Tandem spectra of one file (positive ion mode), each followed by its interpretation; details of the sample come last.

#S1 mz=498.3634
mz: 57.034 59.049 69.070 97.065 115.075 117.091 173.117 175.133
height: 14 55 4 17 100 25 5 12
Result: Ion C24H52NO9+, likely [M+NH4]+ of C24H48O9; structure open. Likely class: Organooxygen compounds. Retention 299 s.
Annotated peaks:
175.133 C9H19O3+
173.117 C9H17O3+
117.091 C6H13O2+
115.075 C6H11O2+
97.065 C6H9O+
69.070 C5H9+
59.049 C3H7O+
57.034 C3H5O+

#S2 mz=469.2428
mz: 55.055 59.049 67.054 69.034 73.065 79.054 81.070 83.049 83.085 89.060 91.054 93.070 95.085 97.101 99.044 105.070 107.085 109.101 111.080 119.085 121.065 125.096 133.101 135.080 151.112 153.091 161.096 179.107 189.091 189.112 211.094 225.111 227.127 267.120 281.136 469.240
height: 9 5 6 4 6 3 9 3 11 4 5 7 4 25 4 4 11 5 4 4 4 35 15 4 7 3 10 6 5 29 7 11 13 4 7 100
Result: Tentative composition C24H37O9+. Retention 300 s.
Annotated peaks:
469.240 precursor
227.127 C12H19O4+
225.111 C12H17O4+
189.112 C9H17O4+
189.091 C12H13O2+
179.107 C11H15O2+
161.096 C11H13O+
153.091 C9H13O2+
151.112 C10H15O+
135.080 C9H11O+
133.101 C10H13+
125.096 C8H13O+
121.065 C8H9O+
119.085 C9H11+
111.080 C7H11O+
109.101 C8H13+
107.085 C8H11+
105.070 C8H9+
99.044 C5H7O2+
97.101 C7H13+
95.085 C7H11+
93.070 C7H9+
91.054 C7H7+
89.060 C4H9O2+
83.085 C6H11+
83.049 C5H7O+
81.070 C6H9+
79.054 C6H7+
73.065 C4H9O+
69.034 C4H5O+
67.054 C5H7+
59.049 C3H7O+
55.055 C4H7+

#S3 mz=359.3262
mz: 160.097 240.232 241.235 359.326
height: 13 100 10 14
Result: [M]+ of C20H43N2O3; probably CCCCCCCCCCCC(=O)NCCC[N+](C)(C)CC(O)CO or a near isomer. Retention 301 s.
Candidates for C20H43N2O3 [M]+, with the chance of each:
73% CCCCCCCCCCCC(=O)NCCC[N+](C)(C)CC(O)CO
27% other
Annotated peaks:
359.326 precursor
240.232 C15H30NO+
160.097 C7H14NO3+

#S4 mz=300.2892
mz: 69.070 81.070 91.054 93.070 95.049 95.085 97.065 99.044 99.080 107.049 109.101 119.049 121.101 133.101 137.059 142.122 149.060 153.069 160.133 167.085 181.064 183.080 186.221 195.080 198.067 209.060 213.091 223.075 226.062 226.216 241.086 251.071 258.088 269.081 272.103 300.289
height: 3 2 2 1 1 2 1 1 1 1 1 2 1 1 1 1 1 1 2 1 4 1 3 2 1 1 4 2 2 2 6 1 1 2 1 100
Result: Ion C18H38NO2+, likely [M]+ of C18H38NO2; structure open. Retention 301 s.

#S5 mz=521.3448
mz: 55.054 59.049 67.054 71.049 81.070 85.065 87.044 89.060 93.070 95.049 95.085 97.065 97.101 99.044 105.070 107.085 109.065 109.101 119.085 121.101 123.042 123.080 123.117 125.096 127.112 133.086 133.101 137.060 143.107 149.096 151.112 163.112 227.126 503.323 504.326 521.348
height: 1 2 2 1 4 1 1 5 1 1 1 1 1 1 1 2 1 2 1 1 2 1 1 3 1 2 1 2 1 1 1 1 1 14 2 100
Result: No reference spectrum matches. No formula scored well. Fragments with one fitting formula: 163.112 C11H15O+, 151.112 C10H15O+, 149.096 C10H13O+, 143.107 C8H15O2+, 137.060 C8H9O2+, 133.101 C10H13+, 133.086 C6H13O3+, 127.112 C8H15O+, 125.096 C8H13O+, 123.117 C9H15+, 123.080 C8H11O+, 121.101 C9H13+, 119.085 C9H11+, 109.101 C8H13+, 109.065 C7H9O+, 107.085 C8H11+, 105.070 C8H9+, 99.044 C5H7O2+, 97.101 C7H13+, 97.065 C6H9O+, 95.085 C7H11+, 95.049 C6H7O+, 93.070 C7H9+, 89.060 C4H9O2+, 87.044 C4H7O2+, 85.065 C5H9O+, 81.070 C6H9+, 71.049 C4H7O+, 67.054 C5H7+, 59.049 C3H7O+, 55.054 C4H7+. Possible markers: 89.060 (polyethylene glycol unit). Retention 301 s.

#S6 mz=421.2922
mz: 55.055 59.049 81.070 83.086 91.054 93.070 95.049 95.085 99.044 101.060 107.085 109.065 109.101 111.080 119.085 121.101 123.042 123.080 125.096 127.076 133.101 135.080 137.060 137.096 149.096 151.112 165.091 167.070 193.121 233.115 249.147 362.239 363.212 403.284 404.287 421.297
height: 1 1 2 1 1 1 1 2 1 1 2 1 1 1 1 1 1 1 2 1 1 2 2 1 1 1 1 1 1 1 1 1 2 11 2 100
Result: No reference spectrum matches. No formula scored well. Fragments with one fitting formula: 165.091 C10H13O2+, 151.112 C10H15O+, 149.096 C10H13O+, 137.096 C9H13O+, 137.060 C8H9O2+, 135.080 C9H11O+, 133.101 C10H13+, 127.076 C7H11O2+, 125.096 C8H13O+, 123.080 C8H11O+, 121.101 C9H13+, 119.085 C9H11+, 111.080 C7H11O+, 109.101 C8H13+, 109.065 C7H9O+, 107.085 C8H11+, 101.060 C5H9O2+, 99.044 C5H7O2+, 95.085 C7H11+, 95.049 C6H7O+, 93.070 C7H9+, 91.054 C7H7+, 83.086 C6H11+, 81.070 C6H9+, 59.049 C3H7O+, 55.055 C4H7+. Retention 302 s.

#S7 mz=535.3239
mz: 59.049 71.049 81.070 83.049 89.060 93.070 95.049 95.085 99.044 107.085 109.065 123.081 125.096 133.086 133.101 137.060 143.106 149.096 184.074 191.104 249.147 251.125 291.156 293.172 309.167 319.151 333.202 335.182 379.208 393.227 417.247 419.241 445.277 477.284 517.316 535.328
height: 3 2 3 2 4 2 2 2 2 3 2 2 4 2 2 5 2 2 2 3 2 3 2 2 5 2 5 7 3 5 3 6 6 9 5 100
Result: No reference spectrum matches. No formula scored well. Fragments with one fitting formula: 149.096 C10H13O+, 143.106 C8H15O2+, 137.060 C8H9O2+, 133.101 C10H13+, 133.086 C6H13O3+, 125.096 C8H13O+, 123.081 C8H11O+, 109.065 C7H9O+, 107.085 C8H11+, 99.044 C5H7O2+, 95.085 C7H11+, 95.049 C6H7O+, 93.070 C7H9+, 89.060 C4H9O2+, 83.049 C5H7O+, 81.070 C6H9+, 71.049 C4H7O+, 59.049 C3H7O+. Possible markers: 133.086 (polyethylene glycol unit), 89.060 (polyethylene glycol unit). Retention 302 s.

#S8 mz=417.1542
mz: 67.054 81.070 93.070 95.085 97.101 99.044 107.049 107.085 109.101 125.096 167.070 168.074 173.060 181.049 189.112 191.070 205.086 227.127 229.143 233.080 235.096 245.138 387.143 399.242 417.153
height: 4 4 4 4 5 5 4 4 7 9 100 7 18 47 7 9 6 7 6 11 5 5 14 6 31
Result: Tentatively Ciwujiatone, COc1cc(C(=O)C2COC(c3cc(OC)c(O)c(OC)c3)C2CO)cc(OC)c1O (C22H26O9, [M+H-H2O]+). Retention 303 s.
Candidates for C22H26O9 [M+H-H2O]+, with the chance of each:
55% Ciwujiatone, COc1cc(C(=O)C2COC(c3cc(OC)c(O)c(OC)c3)C2CO)cc(OC)c1O
3% COc1cc(C2OCC3C2COC3(O)c2cc(OC)c(O)c(OC)c2)cc(OC)c1O (in silico)
42% other
Annotated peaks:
417.153 precursor
387.143 C21H23O7+ (loss of CH2O)
235.096 C13H15O4+
233.080 C13H13O4+
227.127 C12H19O4+
205.086 C12H13O3+
191.070 C11H11O3+
189.112 C9H17O4+
181.049 C9H9O4+
173.060 C11H9O2+
167.070 C9H11O3+
125.096 C8H13O+
109.101 C8H13+
107.085 C8H11+
107.049 C7H7O+
99.044 C5H7O2+
97.101 C7H13+
95.085 C7H11+
93.070 C7H9+
81.070 C6H9+
67.054 C5H7+

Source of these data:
Source given for the study: built environment
Mass spectrometer: Q Exactive
Extract: 50% ethanol
Surface location: floor_addIfOfficeOrLab
Method: C18 positive ESI Q Exactive Plus
Setting: office building
Material: linoleum surface swab
Data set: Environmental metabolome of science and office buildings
Tags: built environment
